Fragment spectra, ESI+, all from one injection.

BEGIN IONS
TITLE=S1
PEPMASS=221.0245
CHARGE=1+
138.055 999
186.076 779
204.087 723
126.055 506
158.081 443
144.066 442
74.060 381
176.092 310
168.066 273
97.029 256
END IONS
By mass alone: 126.055 C6H8NO2+, 97.029 C5H5O2+, 74.060 C3H8NO+. No confident formula. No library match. Eluted at 16 s.

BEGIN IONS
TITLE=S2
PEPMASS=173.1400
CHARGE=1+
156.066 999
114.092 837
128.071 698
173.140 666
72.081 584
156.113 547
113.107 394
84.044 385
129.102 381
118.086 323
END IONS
Losses from the precursor: NH3 to 156.113. Tentative composition C7H17N4O+. Eluted at 20 s.

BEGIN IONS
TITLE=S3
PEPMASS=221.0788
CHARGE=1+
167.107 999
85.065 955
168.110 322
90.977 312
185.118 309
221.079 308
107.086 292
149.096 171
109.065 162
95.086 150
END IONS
Tentative composition C10H14NaO4+. Another ion of the same compound would help confirm this. Eluted at 85 s.

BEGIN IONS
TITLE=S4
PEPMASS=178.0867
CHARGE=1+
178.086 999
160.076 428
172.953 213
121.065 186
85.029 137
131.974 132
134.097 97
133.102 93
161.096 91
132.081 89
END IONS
Losses from the precursor: H2O to 160.076, CO2 to 134.097, CH2O2 to 132.081. Tentative composition C10H12NO2+. Eluted at 113 s.

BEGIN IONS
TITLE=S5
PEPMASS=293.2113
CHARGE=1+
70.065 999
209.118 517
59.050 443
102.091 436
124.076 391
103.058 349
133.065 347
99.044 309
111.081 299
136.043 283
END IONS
By mass alone: 111.081 C7H11O+, 102.091 C5H12NO+, 99.044 C5H7O2+, 70.065 C4H8N+, 59.050 C3H7O+. No confident formula. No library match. Eluted at 169 s.

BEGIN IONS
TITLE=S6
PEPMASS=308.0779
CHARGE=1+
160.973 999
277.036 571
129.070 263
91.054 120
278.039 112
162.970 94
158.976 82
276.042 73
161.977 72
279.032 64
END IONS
Losses from the precursor: CH5N to 277.036. By mass alone: 129.070 C10H9+, 91.054 C7H7+. No confident formula. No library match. Eluted at 233 s.

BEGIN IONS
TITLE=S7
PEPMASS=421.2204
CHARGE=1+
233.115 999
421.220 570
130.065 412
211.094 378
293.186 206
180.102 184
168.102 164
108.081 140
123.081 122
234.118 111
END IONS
Likely formula C21H34O7 ([M+Na]+, ion C21H34NaO7+). Eluted at 260 s.

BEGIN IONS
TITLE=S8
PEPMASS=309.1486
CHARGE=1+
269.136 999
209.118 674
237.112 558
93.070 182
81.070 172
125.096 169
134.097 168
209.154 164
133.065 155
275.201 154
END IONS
Tentative composition C20H21O3+. A better scan would help confirm this. Eluted at 273 s.
